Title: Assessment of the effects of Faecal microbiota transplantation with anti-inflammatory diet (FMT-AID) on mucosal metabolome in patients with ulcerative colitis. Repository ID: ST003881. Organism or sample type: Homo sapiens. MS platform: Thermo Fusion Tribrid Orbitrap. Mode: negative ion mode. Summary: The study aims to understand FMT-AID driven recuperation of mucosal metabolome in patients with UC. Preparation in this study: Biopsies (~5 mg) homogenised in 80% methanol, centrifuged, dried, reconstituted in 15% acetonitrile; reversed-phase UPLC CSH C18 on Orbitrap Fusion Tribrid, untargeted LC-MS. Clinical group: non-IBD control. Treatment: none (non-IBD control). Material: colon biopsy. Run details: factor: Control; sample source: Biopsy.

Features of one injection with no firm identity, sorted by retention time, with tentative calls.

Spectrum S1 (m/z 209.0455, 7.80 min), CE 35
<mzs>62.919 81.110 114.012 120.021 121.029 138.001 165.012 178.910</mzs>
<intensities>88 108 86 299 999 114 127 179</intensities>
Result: Ion formula probably C10H9O5-. This scan alone may not settle the call.
Fragment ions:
  121.029: C7H5O2-
  120.021: C7H4O2-•

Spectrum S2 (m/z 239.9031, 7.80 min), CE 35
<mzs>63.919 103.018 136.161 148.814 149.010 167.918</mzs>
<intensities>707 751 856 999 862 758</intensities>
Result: Ion formula probably C6HCl3NO3-. This scan alone may not settle the call. Much of the strong signal is not assigned to this ion.

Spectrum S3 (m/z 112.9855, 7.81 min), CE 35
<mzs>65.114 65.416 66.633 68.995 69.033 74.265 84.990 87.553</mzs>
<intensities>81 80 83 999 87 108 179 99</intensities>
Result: [M-H]- of C2HF3O2, probably Trifluoroacetic acid, O=C(O)C(F)(F)F. Likely class: Carboxylic acids and derivatives.
Structure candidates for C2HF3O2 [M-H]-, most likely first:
  0.81 Trifluoroacetic acid, O=C(O)C(F)(F)F
  0.19 something else
Fragment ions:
  84.990: CF3O-
  68.995: CF3-

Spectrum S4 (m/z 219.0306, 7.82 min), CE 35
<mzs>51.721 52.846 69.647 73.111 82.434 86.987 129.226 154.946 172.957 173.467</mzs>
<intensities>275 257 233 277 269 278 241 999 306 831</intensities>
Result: Likely inorganic or metal-containing ion. This scan alone may not settle the call.

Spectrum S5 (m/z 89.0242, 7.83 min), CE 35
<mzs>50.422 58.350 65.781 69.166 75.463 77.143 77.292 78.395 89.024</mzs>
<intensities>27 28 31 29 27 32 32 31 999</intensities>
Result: Ion formula probably C3H5O3-. This scan alone may not settle the call.

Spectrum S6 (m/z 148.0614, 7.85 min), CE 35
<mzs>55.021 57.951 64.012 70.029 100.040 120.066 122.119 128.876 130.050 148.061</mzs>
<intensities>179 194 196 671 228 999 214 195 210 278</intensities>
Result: Likely formula C5H11NO4 ([M-H]-, ion C5H10NO4-). Likely class: Carboxylic acids and derivatives.
Structure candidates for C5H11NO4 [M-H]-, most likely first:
  0.29 N-[1,3-dihydroxy-2-(hydroxymethyl)propan-2-yl]formamide, O=CNC(CO)(CO)CO
  0.06 N-(2,3,4-trihydroxybutyl)formamide, O=CNCC(O)C(O)CO
  0.65 something else
Fragment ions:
  148.061: precursor
  130.050: C5H8NO3-
  120.066: C4H10NO3-
  100.040: C4H6NO2-
  70.029: C3H4NO-

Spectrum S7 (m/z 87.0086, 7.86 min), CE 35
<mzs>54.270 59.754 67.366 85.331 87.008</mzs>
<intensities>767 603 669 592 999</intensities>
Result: Ion formula probably C3H3O3-. This scan alone may not settle the call. Much of the strong signal is not assigned to this ion.

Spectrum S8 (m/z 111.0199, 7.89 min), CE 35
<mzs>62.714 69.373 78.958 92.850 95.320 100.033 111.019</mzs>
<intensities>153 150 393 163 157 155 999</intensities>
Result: Ion formula probably C4H3N2O2-. This scan alone may not settle the call. Much of the strong signal is not assigned to this ion.

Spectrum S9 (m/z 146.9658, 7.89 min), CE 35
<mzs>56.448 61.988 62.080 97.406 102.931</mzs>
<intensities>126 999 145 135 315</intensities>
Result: Likely inorganic or metal-containing ion. This scan alone may not settle the call. The spectrum may be mixed.

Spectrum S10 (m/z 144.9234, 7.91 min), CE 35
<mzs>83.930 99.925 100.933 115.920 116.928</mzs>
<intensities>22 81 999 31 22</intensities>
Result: Likely inorganic or metal-containing ion.

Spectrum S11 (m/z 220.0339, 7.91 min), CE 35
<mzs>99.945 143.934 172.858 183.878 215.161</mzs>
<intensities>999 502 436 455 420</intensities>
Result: Likely inorganic or metal-containing ion. The spectrum may be mixed.

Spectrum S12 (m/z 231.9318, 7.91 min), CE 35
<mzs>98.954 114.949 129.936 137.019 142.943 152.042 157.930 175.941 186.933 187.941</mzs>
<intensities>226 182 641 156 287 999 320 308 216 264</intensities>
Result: Likely inorganic or metal-containing ion.

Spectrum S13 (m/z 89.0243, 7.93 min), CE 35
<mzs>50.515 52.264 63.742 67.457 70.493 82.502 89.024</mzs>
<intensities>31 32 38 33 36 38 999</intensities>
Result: Ion formula probably C3H5O3-. This scan alone may not settle the call.

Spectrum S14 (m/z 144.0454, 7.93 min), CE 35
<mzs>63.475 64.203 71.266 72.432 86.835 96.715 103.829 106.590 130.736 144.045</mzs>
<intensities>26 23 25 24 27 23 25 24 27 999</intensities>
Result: Ion formula probably C9H6NO-. This scan alone may not settle the call.

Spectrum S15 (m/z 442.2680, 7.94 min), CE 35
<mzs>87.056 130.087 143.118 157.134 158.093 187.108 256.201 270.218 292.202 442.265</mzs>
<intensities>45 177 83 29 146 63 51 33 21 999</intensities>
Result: Ion formula probably C20H36N5O6-.
Structure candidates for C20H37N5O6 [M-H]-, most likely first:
  0.09 CCC(C)C(NC(=O)C(C)NC(=O)C(C)N)C(=O)NCC(=O)NC(CC(C)C)C(=O)O (in silico)
  0.03 CC(C)CC(NC(=O)C(CC(C)C)NC(=O)C(C)NC(=O)C(C)NC(=O)CN)C(=O)O
  0.88 something else
Fragment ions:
  442.265: precursor
  292.202: C16H26N3O2-
  270.218: C14H28N3O2-
  256.201: C13H26N3O2-
  187.108: C8H15N2O3-
  158.093: C6H12N3O2-
  157.134: C8H17N2O-
  143.118: C7H15N2O-
  130.087: C6H12NO2-
  87.056: C3H7N2O-

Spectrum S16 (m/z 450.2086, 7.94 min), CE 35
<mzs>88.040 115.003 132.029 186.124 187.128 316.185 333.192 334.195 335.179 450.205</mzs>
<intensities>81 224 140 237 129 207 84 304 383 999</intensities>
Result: Ion formula C21H29N4O7-; adduct and structure open. What was isolated is the M+1 isotope of that ion.

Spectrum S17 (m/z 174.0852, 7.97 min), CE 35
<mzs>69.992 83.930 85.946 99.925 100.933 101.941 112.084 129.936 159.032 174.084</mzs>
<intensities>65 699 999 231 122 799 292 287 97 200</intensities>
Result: Ion formula probably C8H13O4-. What was isolated is the M+1 isotope of that ion. The spectrum may be mixed.

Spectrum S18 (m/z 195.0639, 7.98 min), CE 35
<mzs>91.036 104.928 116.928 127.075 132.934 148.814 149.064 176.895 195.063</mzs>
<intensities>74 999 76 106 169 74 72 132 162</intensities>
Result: Ion formula C8H12NaO4-; adduct and structure open. Another ion of the same compound would help confirm this. Much of the strong signal is not assigned to this ion.

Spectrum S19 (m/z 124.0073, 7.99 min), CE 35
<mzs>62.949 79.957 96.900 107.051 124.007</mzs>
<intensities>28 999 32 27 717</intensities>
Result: Tentatively Taurine, NCCS(=O)(=O)O or a related isomer (C2H7NO3S, [M-H]-).
Structure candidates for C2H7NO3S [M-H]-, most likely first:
  0.48 Taurine, NCCS(=O)(=O)O
  0.04 dimethylsulfamic acid, CN(C)S(=O)(=O)O
  0.48 something else

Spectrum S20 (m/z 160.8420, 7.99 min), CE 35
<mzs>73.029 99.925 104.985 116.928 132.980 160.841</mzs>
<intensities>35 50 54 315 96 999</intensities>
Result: Likely inorganic or metal-containing ion. This scan alone may not settle the call.

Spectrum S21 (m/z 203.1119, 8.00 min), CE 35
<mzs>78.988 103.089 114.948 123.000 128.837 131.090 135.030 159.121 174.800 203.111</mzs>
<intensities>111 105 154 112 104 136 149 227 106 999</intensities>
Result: Ion formula probably C10H19O2S-. This scan alone may not settle the call.

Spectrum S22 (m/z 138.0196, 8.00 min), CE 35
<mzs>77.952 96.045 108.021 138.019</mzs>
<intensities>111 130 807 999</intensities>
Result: Likely formula C6H5NO3 ([M-H]-, ion C6H4NO3-).

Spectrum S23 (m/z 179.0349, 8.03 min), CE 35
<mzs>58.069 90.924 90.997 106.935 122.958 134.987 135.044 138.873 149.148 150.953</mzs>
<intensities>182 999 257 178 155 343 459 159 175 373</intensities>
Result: Likely formula C9H8O4 ([M-H]-, ion C9H7O4-). Much of the strong signal is not assigned to this ion. The spectrum may be mixed.

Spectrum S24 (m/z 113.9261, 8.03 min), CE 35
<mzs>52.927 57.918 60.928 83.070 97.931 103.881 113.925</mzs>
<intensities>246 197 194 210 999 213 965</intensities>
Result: Likely inorganic or metal-containing ion.

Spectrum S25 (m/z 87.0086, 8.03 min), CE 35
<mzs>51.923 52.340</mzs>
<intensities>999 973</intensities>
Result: Ion formula C3H3O3-; adduct and structure open. May be an in-source fragment. Much of the strong signal is not assigned to this ion.

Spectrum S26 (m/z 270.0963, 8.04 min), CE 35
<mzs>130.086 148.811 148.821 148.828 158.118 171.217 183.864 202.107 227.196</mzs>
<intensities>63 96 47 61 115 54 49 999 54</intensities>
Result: Likely formula C9H17NO4 ([M-H+HCOONa]-, ion C10H17NNaO6-). Likely class: Carboxylic acids and derivatives. Another ion of the same compound would help confirm this.
Fragment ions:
  202.107: C9H16NO4-
  158.118: C8H16NO2-
  130.086: C6H12NO2-

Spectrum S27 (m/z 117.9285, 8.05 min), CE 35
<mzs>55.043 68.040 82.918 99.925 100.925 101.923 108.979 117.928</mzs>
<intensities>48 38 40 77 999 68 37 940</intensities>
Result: Likely inorganic or metal-containing ion. This scan alone may not settle the call.

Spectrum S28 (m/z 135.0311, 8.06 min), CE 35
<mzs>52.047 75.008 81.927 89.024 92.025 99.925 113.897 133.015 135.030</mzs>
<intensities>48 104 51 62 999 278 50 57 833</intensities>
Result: Candidate ion formulas, none certain: C5H3N4O- (score 0.49, explains 41%). Neutral losses: HNCO to 92.025. The spectrum may be mixed.

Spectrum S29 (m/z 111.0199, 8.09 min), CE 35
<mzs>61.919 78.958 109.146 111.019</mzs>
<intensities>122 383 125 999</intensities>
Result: Ion formula probably C4H3N2O2-.

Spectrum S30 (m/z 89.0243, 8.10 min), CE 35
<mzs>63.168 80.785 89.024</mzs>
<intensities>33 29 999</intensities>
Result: Ion formula C3H5O3-; adduct and structure open. This scan alone may not settle the call.

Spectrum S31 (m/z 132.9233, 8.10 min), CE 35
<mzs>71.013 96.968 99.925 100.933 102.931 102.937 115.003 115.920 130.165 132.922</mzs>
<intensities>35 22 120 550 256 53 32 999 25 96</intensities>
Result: Likely inorganic or metal-containing ion.

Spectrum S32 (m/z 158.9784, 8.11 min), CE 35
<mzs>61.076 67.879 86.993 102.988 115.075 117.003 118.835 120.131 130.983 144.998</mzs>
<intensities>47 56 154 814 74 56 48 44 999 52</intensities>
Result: Probably not a sample metabolite as such: magnesium adduct ion, MgC3H3O6-.

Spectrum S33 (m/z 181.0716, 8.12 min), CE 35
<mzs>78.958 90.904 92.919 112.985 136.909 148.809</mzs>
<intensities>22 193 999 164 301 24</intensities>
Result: Ion formula probably C6H13O6-. This scan alone may not settle the call. Much of the strong signal is not assigned to this ion. The spectrum may be mixed.

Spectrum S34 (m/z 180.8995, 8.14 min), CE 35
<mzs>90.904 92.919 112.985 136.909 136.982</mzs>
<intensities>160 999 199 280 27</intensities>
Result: Likely inorganic or metal-containing ion. The spectrum may be mixed.
